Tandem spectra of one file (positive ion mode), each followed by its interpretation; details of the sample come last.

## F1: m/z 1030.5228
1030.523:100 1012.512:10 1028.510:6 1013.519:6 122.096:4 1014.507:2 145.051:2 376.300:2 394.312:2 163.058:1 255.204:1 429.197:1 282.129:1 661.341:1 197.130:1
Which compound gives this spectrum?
Precursor loses H2O to 1012.512. Fragments with one fitting formula: 145.051 C7H5N4+, 122.096 C8H12N+. Observed at 4.2 min.

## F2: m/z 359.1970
144.081:100(C10H10N+) 286.181:56(C18H24NO2+) 342.171:54(C20H24NO4+) 324.161:21 180.081:20(C13H10N+) 296.170:18 168.080:17(C12H10N+) 282.149:15(C18H20NO2+) 182.097:14 196.076:13(C13H10NO+) 306.147:11 298.180:11(C19H24NO2+) 145.082:10 260.145:9 284.165:9(C18H22NO2+) 209.083:9 287.179:8 325.166:8 156.083:8 343.177:8 130.064:8 195.031:7 158.060:7(C10H8NO+) 157.085:6(C8H13O3+) 268.170:6(C18H22NO+) 198.061:6 181.083:6 188.073:6 297.176:5 143.071:5
What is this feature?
Likely formula C20H26N2O4 ([M+H]+, ion C20H27N2O4+). Estimated probability 0.86. Observed at 4.3 min.
Ranked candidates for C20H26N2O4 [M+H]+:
O=C(O)CCCCCCCC1NC(C(=O)O)Cc2c1[nH]c1ccccc21 (in silico) (0.15)
other (0.85)

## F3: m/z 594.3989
576.389:100(C33H54NO7+) 255.211:54(C19H27+) 574.376:37 140.107:34(C8H14NO+) 577.392:34 435.275:29(C25H39O6+) 592.379:22 575.378:18 333.061:17 161.133:16(C12H17+) 256.212:12 594.402:10(C33H56NO8+ precursor) 147.115:9 273.221:8(C19H29O+) 436.277:8 578.392:6 145.048:6 120.082:4 86.096:4 249.152:4 159.115:4 546.385:4 592.260:3 592.322:3 141.110:3 231.141:3 271.204:3 110.067:3 147.042:3 84.080:3 415.316:3 109.101:3 267.144:3 97.028:3 135.117:3 579.399:2
Identity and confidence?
Tentative composition C33H56NO8+. Estimated probability 0.55. Observed at 4.4 min.

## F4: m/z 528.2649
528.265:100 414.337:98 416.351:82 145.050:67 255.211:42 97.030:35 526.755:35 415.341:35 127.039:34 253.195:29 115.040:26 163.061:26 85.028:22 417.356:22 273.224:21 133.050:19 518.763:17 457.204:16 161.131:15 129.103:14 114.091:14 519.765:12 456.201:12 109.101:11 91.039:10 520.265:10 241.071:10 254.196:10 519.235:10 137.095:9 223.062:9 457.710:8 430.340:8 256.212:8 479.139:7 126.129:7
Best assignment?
Fragments with one fitting formula: 145.050 C6H9O4+, 133.050 C5H9O4+, 127.039 C6H7O3+, 114.091 C6H12NO+, 109.101 C8H13+, 91.039 C3H7O3+, 85.028 C4H5O2+. Observed at 4.5 min.

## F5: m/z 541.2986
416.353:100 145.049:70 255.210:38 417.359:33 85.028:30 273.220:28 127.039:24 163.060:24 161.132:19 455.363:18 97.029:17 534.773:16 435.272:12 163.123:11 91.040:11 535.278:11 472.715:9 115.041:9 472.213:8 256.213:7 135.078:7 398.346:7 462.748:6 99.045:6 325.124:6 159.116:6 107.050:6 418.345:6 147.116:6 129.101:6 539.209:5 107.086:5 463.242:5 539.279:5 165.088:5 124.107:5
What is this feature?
Fragments with one fitting formula: 163.123 C10H15N2+, 163.060 C6H11O5+, 161.132 C12H17+, 127.039 C6H7O3+, 107.086 C8H11+, 97.029 C5H5O2+, 85.028 C4H5O2+. Observed at 4.5 min.

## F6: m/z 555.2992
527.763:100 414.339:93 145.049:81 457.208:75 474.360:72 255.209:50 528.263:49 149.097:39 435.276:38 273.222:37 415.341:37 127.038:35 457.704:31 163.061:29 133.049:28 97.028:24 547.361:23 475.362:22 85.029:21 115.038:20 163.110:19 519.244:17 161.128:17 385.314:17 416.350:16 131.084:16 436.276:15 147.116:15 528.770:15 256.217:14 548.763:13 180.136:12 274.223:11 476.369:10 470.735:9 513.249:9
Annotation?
Fragments with one fitting formula: 149.097 C10H13O+, 145.049 C6H9O4+, 97.028 C5H5O2+. Observed at 4.5 min.

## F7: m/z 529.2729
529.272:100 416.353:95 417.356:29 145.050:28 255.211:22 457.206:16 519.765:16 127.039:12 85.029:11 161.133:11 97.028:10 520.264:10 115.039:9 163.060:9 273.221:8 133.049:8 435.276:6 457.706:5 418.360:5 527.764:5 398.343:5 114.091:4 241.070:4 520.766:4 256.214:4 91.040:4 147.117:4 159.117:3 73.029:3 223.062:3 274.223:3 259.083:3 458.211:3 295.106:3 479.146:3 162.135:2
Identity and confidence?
Fragments with one fitting formula: 163.060 C6H11O5+, 161.133 C12H17+, 145.050 C6H9O4+, 127.039 C6H7O3+, 115.039 C5H7O3+, 85.029 C4H5O2+. Observed at 4.6 min.

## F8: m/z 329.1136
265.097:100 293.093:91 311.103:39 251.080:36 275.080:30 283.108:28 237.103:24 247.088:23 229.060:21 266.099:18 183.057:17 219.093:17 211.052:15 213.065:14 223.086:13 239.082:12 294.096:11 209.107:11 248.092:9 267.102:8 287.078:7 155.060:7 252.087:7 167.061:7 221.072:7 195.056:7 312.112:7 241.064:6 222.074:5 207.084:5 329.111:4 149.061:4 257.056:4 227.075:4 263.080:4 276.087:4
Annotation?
Likely formula C17H16N2O5 ([M+H]+, ion C17H17N2O5+). Observed at 4.6 min.

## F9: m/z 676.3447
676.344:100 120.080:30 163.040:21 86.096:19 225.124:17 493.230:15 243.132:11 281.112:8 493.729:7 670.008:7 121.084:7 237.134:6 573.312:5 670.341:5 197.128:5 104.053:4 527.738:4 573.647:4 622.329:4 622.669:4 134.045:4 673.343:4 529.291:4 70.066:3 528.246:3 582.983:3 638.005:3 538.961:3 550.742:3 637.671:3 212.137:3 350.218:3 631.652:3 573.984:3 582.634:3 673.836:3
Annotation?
Fragments with one fitting formula: 86.096 C5H12N+, 70.066 C4H8N+. Observed at 4.7 min.

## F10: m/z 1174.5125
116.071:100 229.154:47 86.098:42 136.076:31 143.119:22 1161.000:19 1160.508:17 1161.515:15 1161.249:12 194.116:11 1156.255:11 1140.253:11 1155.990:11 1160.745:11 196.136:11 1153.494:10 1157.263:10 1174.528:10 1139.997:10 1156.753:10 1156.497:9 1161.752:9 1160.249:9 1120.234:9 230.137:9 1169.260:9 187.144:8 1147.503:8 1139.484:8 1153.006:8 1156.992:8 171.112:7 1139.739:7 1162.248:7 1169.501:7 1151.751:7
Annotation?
Fragments with one fitting formula: 136.076 C8H10NO+, 116.071 C5H10NO2+. Observed at 5.1 min.

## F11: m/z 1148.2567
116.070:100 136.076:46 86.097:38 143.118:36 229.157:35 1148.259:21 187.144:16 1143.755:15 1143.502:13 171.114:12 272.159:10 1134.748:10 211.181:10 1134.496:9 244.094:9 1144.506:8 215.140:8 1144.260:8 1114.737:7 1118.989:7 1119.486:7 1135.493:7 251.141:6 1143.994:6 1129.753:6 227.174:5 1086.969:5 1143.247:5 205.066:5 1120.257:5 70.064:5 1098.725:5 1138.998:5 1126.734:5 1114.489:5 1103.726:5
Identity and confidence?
Fragments with one fitting formula: 143.118 C7H15N2O+, 116.070 C5H10NO2+. Observed at 5.3 min.

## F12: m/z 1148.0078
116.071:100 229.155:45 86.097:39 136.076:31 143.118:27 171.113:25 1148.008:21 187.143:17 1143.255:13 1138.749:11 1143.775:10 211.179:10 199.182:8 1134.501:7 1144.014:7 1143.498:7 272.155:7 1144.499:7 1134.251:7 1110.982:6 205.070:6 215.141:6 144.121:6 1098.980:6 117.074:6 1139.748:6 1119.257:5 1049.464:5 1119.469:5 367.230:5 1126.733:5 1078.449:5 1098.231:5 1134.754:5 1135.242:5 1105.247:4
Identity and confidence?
Fragments with one fitting formula: 171.113 C8H15N2O2+, 143.118 C7H15N2O+, 136.076 C8H10NO+, 116.071 C5H10NO2+. Observed at 5.3 min.

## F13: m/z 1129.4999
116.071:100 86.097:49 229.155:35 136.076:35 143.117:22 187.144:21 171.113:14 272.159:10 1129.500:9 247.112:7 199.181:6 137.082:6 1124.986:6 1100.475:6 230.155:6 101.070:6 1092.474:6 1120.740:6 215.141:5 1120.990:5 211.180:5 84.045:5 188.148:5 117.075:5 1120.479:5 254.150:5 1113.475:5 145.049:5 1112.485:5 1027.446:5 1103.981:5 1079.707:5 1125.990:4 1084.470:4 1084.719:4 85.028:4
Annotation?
Fragments with one fitting formula: 171.113 C8H15N2O2+, 116.071 C5H10NO2+, 86.097 C5H12N+, 84.045 C4H6NO+. Observed at 5.3 min.

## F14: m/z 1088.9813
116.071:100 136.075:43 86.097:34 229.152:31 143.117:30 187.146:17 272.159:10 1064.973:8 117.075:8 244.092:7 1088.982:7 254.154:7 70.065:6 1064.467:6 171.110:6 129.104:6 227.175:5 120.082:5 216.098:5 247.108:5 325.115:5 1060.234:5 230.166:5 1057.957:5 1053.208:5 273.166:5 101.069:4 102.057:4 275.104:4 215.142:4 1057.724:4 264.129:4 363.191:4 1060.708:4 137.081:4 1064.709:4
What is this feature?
Fragments with one fitting formula: 116.071 C5H10NO2+, 86.097 C5H12N+, 70.065 C4H8N+. Observed at 5.4 min.

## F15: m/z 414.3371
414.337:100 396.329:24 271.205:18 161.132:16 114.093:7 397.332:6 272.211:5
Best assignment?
Ion formula C27H44NO2+; adduct and structure open. Observed at 5.7 min.

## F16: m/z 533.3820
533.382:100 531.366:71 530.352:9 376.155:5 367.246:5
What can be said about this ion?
Tentative composition C30H54NaO6+. Observed at 6.2 min.

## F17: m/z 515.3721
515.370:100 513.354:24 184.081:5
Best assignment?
Tentative composition C32H51O5+. This scan alone may not settle the call. Observed at 7.7 min.

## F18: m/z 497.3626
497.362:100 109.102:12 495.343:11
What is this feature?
Tentative composition C32H49O4+. This ion alone may not settle the call. Observed at 7.9 min.

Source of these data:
Source given for the study: food metagenome
Acquired on: maXis
Sample: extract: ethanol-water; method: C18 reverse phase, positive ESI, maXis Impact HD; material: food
Study: GFOP - Food - Plate1-26;28
